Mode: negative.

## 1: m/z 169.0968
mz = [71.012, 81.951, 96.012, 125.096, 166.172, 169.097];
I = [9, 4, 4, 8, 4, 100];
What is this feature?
Composition C8H13N2O2-; not identified further. This scan alone may not settle the call. Observed at 1102 s. Collision energy 35.

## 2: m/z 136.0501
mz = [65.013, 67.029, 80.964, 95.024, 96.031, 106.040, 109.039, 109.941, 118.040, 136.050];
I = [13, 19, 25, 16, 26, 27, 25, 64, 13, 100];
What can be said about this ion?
Losses from the precursor: H2O to 118.040, HCN to 109.039, CH2O to 106.040. Formula: undetermined. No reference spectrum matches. Observed at 1161 s. Collision energy 35.

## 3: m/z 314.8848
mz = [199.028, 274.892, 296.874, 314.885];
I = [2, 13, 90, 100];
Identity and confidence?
Reads as inorganic or metal-containing ion. (p = 0.65). Observed at 1105 s. Collision energy 35.

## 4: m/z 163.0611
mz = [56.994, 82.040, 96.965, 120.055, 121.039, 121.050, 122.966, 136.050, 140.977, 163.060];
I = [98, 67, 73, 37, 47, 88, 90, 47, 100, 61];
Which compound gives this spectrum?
Tentative composition C7H7N4O-. The call may need more than this one scan. Some main peaks are unassigned, so the spectrum may be mixed. The spectrum may be mixed. Observed at 1108 s. Collision energy 35.

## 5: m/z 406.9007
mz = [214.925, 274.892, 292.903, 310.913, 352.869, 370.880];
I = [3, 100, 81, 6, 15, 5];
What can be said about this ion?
Reads as inorganic or metal-containing ion. (p = 0.80). Observed at 1148 s. Collision energy 35.

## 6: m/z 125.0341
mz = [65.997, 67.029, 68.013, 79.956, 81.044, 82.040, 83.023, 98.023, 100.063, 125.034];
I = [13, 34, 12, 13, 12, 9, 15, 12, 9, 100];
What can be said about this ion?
Losses from the precursor: HCN to 98.023, C2H2O to 83.023, CO2 to 81.044. Formula: undetermined. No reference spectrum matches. Observed at 1134 s. Collision energy 35.

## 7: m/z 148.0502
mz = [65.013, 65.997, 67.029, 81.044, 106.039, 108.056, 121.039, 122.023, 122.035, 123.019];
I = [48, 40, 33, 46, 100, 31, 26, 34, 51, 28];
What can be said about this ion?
Losses from the precursor: HCN to 121.039, C2H2O to 106.039. Formula: undetermined. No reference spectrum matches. Observed at 1167 s. Collision energy 35.

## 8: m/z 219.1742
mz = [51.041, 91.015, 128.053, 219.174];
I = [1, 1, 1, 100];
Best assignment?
Tentative composition C15H23O-. Observed at 1125 s. Collision energy 35.

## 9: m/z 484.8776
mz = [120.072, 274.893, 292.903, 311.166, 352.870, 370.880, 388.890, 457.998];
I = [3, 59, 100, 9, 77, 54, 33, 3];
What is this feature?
Reads as inorganic or metal-containing ion. (p = 0.80). Observed at 1128 s. Collision energy 35.

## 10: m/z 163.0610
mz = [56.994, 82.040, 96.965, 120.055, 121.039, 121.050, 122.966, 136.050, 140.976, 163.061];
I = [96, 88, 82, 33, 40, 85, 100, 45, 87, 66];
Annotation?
Tentative composition C7H7N4O-. The call may need more than this one scan. Some main peaks are unassigned, so the spectrum may be mixed. The spectrum may be mixed. Observed at 1134 s. Collision energy 35.

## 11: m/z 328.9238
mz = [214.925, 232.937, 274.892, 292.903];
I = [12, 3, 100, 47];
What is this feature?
Reads as inorganic or metal-containing ion. (p = 0.80). Observed at 1115 s. Collision energy 35.

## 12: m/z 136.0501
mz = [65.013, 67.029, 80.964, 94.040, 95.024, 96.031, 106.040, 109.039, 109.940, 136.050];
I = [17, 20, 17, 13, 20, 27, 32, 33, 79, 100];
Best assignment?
Losses from the precursor: HCN to 109.039, CH2O to 106.040, C2H2O to 94.040. Formula: undetermined. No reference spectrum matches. Observed at 1128 s. Collision energy 35.

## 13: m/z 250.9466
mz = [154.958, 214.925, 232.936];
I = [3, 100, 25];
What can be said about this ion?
Reads as inorganic or metal-containing ion. (p = 0.80). Observed at 1098 s. Collision energy 35.

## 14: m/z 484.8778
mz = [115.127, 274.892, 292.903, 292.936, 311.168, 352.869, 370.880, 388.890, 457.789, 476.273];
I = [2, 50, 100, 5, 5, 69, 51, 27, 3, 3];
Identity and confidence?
Reads as inorganic or metal-containing ion. (p = 0.80). Observed at 1154 s. Collision energy 35.

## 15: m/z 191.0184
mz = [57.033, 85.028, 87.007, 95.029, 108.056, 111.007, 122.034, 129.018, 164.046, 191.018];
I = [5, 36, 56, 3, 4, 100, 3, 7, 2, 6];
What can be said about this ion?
Composition C6H7O7-; not identified further. This scan alone may not settle the call. Some main peaks are unassigned, so the spectrum may be mixed. Observed at 1157 s. Collision energy 35.

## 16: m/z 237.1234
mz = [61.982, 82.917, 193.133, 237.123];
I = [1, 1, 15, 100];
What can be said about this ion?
Tentative composition C12H17N2O3-. This scan alone may not settle the call. Observed at 1144 s. Collision energy 35.

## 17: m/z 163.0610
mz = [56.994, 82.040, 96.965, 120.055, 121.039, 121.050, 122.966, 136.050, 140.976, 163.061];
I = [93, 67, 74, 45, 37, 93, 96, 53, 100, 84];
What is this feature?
Tentative composition C7H7N4O-. The call may need more than this one scan. Some main peaks are unassigned, so the spectrum may be mixed. The spectrum may be mixed. Observed at 1161 s. Collision energy 35.

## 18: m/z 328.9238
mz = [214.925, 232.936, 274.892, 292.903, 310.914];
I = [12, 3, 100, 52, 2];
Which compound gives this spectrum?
Reads as inorganic or metal-containing ion. (p = 0.80). Observed at 1141 s. Collision energy 35.

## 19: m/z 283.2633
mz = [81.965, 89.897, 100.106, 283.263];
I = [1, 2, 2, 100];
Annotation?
Composition C18H35O2-; not identified further. Observed at 1131 s. Collision energy 35.

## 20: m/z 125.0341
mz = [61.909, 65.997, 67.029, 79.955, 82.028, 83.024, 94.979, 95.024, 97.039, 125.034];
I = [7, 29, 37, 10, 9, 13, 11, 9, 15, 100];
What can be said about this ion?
Losses from the precursor: CO to 97.039, CH2O to 95.024, C2H2O to 83.024, HNCO to 82.028. Formula: undetermined. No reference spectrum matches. Observed at 1108 s. Collision energy 35.

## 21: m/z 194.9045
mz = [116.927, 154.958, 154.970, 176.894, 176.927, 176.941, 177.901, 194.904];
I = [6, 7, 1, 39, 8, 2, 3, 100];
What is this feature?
Reads as inorganic or metal-containing ion. (p = 0.80). Observed at 1115 s. Collision energy 35.

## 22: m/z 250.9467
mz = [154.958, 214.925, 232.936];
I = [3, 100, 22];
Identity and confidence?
Reads as inorganic or metal-containing ion. (p = 0.80). Observed at 1124 s. Collision energy 35.

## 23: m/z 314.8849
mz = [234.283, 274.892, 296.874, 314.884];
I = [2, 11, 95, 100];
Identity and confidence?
Reads as inorganic or metal-containing ion. (p = 0.65). Observed at 1131 s. Collision energy 35.

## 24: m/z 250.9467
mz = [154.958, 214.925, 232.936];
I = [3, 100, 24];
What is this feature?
Reads as inorganic or metal-containing ion. (p = 0.80). Observed at 1151 s. Collision energy 35.

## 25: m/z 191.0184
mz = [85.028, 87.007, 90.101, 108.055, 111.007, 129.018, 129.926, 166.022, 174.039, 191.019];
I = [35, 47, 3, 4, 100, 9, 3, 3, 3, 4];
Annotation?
Tentative composition C6H7O7-. The call may need more than this one scan. Some main peaks are unassigned, so the spectrum may be mixed. Observed at 1108 s. Collision energy 35.

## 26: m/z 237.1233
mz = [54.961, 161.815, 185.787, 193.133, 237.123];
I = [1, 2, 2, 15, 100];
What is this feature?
Composition C12H17N2O3-; not identified further. This scan alone may not settle the call. Observed at 1118 s. Collision energy 35.

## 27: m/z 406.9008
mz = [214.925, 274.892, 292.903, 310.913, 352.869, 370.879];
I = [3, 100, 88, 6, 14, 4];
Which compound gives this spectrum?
Reads as inorganic or metal-containing ion. (p = 0.80). Observed at 1124 s. Collision energy 35.

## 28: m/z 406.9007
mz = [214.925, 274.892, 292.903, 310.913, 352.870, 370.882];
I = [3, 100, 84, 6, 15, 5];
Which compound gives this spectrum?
Reads as inorganic or metal-containing ion. (p = 0.80). Observed at 1098 s. Collision energy 35.

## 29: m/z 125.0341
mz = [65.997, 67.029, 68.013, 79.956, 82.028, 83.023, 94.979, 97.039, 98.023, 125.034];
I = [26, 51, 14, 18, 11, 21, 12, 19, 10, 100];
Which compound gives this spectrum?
Losses from the precursor: HCN to 98.023, CO to 97.039, C2H2O to 83.023, HNCO to 82.028. Formula: undetermined. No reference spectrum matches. Observed at 1158 s. Collision energy 35.

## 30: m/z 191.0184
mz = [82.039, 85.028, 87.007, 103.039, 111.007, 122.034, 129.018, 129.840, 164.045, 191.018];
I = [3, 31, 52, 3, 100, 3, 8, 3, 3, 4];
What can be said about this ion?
Composition C6H7O7-; not identified further. This scan alone may not settle the call. Some main peaks are unassigned, so the spectrum may be mixed. Observed at 1134 s. Collision energy 35.

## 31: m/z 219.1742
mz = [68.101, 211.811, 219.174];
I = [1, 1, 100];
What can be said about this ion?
Tentative composition C15H23O-. This scan alone may not settle the call. Observed at 1101 s. Collision energy 35.

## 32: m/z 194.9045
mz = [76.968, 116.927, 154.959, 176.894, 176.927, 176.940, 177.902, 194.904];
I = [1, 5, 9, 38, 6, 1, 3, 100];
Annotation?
Reads as inorganic or metal-containing ion. (p = 0.80). Observed at 1144 s. Collision energy 35.

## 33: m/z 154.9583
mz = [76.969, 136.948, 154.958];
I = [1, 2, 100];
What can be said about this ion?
Reads as inorganic or metal-containing ion. This scan alone may not settle the call. (p = 0.78). Observed at 1111 s. Collision energy 35.

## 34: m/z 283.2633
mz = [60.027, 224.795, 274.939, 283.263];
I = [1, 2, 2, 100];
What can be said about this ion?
Composition C18H35O2-; not identified further. Observed at 1105 s. Collision energy 35.

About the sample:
Organism: Mus musculus
Instrument: Thermo Q Exactive Orbitrap
Study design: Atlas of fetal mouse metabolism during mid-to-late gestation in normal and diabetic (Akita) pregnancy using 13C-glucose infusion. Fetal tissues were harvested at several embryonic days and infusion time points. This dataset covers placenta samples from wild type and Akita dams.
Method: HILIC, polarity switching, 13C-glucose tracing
Material: placenta
Genotype: Akita (diabetic dam)
Run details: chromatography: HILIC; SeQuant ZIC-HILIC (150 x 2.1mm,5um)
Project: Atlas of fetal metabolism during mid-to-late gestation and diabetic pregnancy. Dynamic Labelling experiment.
